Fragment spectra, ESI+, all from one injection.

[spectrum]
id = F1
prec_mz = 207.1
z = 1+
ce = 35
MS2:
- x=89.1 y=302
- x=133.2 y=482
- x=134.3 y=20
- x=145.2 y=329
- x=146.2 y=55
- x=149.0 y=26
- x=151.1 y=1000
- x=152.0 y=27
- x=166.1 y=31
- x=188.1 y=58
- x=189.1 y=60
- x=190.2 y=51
Tentative composition C11H15N2O2+. The call may need more than this one scan. Retention 844 s.

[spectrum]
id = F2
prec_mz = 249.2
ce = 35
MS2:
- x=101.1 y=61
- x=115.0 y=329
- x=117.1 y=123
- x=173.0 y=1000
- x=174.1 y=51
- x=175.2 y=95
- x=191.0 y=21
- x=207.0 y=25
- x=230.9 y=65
Tentative composition C13H29O4+. The call may need more than this one scan. Retention 62 s.

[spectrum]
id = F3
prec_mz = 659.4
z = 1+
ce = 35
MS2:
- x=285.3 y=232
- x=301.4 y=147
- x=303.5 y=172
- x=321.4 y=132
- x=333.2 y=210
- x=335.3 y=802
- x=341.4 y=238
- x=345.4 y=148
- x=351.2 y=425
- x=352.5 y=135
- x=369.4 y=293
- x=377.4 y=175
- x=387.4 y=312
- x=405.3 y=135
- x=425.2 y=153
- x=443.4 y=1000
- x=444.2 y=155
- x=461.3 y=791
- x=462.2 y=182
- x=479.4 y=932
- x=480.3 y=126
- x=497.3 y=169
Tentative composition C33H55O13+. The call may need more than this one scan. Retention 2026 s.

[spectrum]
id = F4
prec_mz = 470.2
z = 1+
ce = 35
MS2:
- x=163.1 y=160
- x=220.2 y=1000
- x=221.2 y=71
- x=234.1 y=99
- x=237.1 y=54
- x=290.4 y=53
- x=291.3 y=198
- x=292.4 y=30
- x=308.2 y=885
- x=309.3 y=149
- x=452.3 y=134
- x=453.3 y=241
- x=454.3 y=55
Tentative composition C25H32N3O6+. The call may need more than this one scan. Retention 1095 s.

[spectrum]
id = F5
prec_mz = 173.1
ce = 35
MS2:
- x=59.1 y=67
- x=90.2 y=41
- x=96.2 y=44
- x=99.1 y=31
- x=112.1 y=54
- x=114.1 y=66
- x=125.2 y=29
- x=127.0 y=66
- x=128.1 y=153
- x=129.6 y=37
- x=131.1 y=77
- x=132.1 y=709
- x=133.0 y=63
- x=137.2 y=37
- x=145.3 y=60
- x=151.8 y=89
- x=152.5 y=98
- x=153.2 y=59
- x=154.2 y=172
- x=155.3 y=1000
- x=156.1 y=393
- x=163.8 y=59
Tentative composition C8H17N2O2+. The call may need more than this one scan. The spectrum may be mixed. Retention 727 s.

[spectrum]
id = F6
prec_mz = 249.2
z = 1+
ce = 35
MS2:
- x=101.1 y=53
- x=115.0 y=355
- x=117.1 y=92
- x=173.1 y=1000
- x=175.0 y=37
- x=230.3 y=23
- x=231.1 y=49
Tentative composition C13H29O4+. The call may need more than this one scan. Retention 2034 s.

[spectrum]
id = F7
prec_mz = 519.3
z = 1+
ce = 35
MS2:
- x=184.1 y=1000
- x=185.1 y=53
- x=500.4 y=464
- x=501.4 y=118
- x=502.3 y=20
Tentative composition C30H47O7+. The call may need more than this one scan. Retention 2235 s.

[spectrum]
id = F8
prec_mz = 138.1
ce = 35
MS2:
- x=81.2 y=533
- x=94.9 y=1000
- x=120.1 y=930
Tentative composition C7H8NO2+. The call may need more than this one scan. Retention 404 s.

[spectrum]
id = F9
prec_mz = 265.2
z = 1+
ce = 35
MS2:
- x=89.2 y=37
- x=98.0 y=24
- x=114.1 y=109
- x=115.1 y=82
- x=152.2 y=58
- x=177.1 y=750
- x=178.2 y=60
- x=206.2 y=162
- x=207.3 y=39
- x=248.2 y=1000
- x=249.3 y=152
Tentative composition C14H21N2O3+. The call may need more than this one scan. Retention 998 s.

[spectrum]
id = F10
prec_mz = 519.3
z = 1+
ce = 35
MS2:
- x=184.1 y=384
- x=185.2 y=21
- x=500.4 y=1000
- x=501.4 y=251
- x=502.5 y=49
Tentative composition C30H47O7+. The call may need more than this one scan. Retention 2285 s.

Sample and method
Source given for the study: Solanum melongena
Instrument: LTQ-FT (Thermo Fisher Scientific)
Sample metadata: tissue: flesh of fruit; cultivar: Senryounigou; organism: Solanum melongena
Project: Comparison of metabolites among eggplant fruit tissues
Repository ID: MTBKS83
